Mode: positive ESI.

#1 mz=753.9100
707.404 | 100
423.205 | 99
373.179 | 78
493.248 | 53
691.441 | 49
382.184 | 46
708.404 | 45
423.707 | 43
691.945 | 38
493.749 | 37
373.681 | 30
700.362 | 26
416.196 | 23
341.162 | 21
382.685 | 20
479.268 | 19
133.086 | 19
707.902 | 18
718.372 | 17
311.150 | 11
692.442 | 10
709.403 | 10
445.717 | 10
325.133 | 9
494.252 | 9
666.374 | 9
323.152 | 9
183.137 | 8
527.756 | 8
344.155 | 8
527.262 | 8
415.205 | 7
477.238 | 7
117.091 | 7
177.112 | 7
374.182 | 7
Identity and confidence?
Fragments with one fitting formula: 133.086 C6H13O3+, 117.091 C6H13O2+. RT = 23.9 min

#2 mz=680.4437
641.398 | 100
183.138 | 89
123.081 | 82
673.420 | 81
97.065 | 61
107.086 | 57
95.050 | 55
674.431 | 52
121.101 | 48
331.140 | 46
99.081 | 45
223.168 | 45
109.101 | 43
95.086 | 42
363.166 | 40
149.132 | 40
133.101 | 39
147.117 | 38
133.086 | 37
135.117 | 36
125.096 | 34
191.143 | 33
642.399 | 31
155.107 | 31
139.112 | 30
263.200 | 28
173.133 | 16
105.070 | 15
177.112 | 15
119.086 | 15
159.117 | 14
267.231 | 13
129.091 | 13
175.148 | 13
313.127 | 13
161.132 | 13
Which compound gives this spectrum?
Fragments with one fitting formula: 173.133 C13H17+, 159.117 C12H15+, 139.112 C9H15O+, 135.117 C10H15+, 133.101 C10H13+, 133.086 C6H13O3+, 125.096 C8H13O+, 123.081 C8H11O+, 121.101 C9H13+, 119.086 C9H11+, 109.101 C8H13+, 107.086 C8H11+, 105.070 C8H9+, 99.081 C6H11O+, 97.065 C6H9O+, 95.086 C7H11+, 95.050 C6H7O+. RT = 24.1 min

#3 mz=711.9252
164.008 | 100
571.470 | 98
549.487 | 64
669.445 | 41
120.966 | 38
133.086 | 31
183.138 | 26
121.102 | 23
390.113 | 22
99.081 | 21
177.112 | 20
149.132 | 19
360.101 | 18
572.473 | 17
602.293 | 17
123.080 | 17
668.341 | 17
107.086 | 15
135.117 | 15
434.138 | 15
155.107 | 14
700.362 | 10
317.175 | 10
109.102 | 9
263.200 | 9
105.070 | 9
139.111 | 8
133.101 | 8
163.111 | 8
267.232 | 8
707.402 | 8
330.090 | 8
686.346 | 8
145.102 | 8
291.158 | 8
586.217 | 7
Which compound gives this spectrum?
Fragments with one fitting formula: 155.107 C9H15O2+, 145.102 C11H13+, 135.117 C10H15+, 133.101 C10H13+, 133.086 C6H13O3+, 123.080 C8H11O+, 121.102 C9H13+, 109.102 C8H13+, 107.086 C8H11+, 105.070 C8H9+, 99.081 C6H11O+. RT = 24.0 min

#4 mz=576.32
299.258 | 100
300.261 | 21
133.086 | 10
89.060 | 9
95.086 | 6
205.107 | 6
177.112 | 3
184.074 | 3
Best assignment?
Fragments with one fitting formula: 133.086 C6H13O3+, 95.086 C7H11+, 89.060 C4H9O2+. RT = 24.1 min

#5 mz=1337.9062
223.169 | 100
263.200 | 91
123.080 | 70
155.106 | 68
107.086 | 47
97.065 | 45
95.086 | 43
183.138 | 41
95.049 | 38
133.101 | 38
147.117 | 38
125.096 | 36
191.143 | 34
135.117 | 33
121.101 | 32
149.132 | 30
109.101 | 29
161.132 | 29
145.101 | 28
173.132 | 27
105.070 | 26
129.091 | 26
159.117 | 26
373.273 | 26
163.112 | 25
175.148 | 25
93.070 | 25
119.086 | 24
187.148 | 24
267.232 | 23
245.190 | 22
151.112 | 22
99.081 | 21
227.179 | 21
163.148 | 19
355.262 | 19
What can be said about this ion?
Fragments with one fitting formula: 135.117 C10H15+, 133.101 C10H13+, 125.096 C8H13O+, 123.080 C8H11O+, 121.101 C9H13+, 119.086 C9H11+, 109.101 C8H13+, 107.086 C8H11+, 105.070 C8H9+, 99.081 C6H11O+, 97.065 C6H9O+, 95.086 C7H11+, 95.049 C6H7O+, 93.070 C7H9+. RT = 23.9 min

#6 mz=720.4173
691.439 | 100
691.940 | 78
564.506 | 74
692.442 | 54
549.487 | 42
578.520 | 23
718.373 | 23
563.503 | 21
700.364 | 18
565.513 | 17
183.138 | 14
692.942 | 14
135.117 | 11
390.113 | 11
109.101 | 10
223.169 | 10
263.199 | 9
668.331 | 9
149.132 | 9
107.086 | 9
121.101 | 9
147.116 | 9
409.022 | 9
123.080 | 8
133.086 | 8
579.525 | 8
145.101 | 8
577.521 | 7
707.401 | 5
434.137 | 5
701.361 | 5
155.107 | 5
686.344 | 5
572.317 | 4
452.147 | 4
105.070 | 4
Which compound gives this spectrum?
Fragments with one fitting formula: 149.132 C11H17+, 145.101 C11H13+, 135.117 C10H15+, 123.080 C8H11O+, 121.101 C9H13+, 109.101 C8H13+, 107.086 C8H11+. RT = 24.1 min

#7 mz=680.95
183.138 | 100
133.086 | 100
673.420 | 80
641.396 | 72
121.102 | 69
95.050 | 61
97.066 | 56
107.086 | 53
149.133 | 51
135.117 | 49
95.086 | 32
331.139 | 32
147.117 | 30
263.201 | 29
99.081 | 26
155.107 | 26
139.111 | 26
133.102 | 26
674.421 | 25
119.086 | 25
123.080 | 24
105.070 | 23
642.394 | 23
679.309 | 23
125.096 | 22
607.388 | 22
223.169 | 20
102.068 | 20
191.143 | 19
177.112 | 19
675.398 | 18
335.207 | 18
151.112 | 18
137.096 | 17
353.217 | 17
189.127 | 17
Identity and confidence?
Fragments with one fitting formula: 155.107 C9H15O2+, 151.112 C10H15O+, 149.133 C11H17+, 147.117 C11H15+, 135.117 C10H15+, 133.102 C10H13+, 133.086 C6H13O3+, 125.096 C8H13O+, 123.080 C8H11O+, 121.102 C9H13+, 119.086 C9H11+, 107.086 C8H11+, 105.070 C8H9+, 99.081 C6H11O+, 97.066 C6H9O+, 95.086 C7H11+, 95.050 C6H7O+. RT = 23.9 min

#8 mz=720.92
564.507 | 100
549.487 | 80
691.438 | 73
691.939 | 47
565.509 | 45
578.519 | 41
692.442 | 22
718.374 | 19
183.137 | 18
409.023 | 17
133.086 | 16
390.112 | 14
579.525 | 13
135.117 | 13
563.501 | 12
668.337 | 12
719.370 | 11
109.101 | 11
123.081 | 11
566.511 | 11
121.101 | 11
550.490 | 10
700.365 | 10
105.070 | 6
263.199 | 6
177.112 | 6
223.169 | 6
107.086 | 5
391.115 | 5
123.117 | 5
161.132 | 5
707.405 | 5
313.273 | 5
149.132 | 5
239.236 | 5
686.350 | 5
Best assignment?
Fragments with one fitting formula: 161.132 C12H17+, 135.117 C10H15+, 133.086 C6H13O3+, 123.117 C9H15+, 123.081 C8H11O+, 121.101 C9H13+, 109.101 C8H13+, 107.086 C8H11+, 105.070 C8H9+. RT = 24.0 min

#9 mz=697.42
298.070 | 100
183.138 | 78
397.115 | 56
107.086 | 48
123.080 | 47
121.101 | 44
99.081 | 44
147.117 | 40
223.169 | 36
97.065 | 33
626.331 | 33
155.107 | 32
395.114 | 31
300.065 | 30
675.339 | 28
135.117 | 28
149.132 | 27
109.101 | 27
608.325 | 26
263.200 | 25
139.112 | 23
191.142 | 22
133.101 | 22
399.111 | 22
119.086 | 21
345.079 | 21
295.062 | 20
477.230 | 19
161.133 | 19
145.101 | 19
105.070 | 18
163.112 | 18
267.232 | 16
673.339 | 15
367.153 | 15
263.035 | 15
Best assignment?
Fragments with one fitting formula: 163.112 C11H15O+, 161.133 C12H17+, 155.107 C9H15O2+, 135.117 C10H15+, 133.101 C10H13+, 123.080 C8H11O+, 121.101 C9H13+, 119.086 C9H11+, 109.101 C8H13+, 107.086 C8H11+, 105.070 C8H9+, 99.081 C6H11O+, 97.065 C6H9O+. RT = 23.9 min

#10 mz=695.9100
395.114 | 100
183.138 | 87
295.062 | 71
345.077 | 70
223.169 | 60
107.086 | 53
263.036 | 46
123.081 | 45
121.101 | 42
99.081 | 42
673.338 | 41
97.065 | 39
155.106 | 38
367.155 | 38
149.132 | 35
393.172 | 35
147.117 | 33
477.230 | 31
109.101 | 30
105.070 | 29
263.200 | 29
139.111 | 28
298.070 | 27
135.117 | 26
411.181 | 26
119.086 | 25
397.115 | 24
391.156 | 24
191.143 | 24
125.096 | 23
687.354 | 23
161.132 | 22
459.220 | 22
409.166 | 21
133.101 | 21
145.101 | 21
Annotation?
Fragments with one fitting formula: 135.117 C10H15+, 133.101 C10H13+, 125.096 C8H13O+, 123.081 C8H11O+, 121.101 C9H13+, 119.086 C9H11+, 109.101 C8H13+, 107.086 C8H11+, 105.070 C8H9+, 99.081 C6H11O+, 97.065 C6H9O+. RT = 24.1 min

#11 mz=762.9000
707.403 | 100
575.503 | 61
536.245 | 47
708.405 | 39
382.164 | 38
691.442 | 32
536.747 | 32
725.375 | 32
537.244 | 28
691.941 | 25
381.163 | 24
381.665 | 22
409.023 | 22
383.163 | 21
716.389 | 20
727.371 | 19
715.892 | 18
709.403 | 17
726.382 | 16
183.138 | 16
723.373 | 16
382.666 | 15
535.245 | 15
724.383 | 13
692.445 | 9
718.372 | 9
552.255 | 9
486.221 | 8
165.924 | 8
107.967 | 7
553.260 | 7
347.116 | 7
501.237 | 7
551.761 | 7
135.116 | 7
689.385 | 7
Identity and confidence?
Not annotated. RT = 23.9 min

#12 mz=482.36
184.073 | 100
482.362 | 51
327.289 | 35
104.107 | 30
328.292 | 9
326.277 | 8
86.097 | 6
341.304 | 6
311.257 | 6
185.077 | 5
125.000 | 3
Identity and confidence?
Fragments with one fitting formula: 104.107 C5H14NO+, 86.097 C5H12N+. RT = 24.1 min

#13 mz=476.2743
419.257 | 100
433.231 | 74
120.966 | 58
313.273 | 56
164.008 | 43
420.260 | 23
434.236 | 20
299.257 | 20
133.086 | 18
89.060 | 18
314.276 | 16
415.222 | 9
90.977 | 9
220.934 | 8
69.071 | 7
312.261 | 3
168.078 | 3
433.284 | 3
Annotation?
Fragments with one fitting formula: 133.086 C6H13O3+, 89.060 C4H9O2+, 69.071 C5H9+. RT = 24.0 min

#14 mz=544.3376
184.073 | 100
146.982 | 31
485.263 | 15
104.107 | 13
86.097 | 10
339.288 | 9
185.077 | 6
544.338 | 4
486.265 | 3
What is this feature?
Fragments with one fitting formula: 104.107 C5H14NO+, 86.097 C5H12N+. RT = 23.9 min

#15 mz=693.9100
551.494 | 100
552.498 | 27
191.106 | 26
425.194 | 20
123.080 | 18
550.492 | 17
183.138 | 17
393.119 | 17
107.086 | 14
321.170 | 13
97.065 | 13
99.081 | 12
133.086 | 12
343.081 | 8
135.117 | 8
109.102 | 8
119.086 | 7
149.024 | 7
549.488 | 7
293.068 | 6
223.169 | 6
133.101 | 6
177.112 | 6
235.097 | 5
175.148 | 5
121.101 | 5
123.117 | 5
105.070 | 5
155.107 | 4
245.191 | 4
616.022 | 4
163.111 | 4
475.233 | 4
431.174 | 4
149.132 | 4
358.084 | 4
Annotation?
Fragments with one fitting formula: 133.101 C10H13+, 133.086 C6H13O3+, 123.080 C8H11O+, 121.101 C9H13+, 119.086 C9H11+, 109.102 C8H13+, 107.086 C8H11+, 99.081 C6H11O+, 97.065 C6H9O+. RT = 24.1 min

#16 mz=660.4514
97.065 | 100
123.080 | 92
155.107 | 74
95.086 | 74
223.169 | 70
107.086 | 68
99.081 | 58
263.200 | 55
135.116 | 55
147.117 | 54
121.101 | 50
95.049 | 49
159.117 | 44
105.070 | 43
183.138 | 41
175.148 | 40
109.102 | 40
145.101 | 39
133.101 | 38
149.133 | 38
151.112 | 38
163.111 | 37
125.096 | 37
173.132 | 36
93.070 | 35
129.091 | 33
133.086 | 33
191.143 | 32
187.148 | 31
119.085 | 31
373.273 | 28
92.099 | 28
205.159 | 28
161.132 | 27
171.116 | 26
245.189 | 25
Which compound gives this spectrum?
Fragments with one fitting formula: 161.132 C12H17+, 149.133 C11H17+, 147.117 C11H15+, 145.101 C11H13+, 133.101 C10H13+, 129.091 C7H13O2+, 125.096 C8H13O+, 123.080 C8H11O+, 121.101 C9H13+, 119.085 C9H11+, 109.102 C8H13+, 107.086 C8H11+, 105.070 C8H9+, 99.081 C6H11O+, 97.065 C6H9O+, 95.086 C7H11+, 95.049 C6H7O+, 93.070 C7H9+. RT = 24.0 min

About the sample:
Species: Theonella swinhoei
Acquired on: Q Exactive
Preparation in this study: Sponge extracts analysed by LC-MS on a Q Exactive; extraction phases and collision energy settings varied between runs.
Run details: material: sponge tissue
Study: Theonella swinhoei (white chemotype)
MassIVE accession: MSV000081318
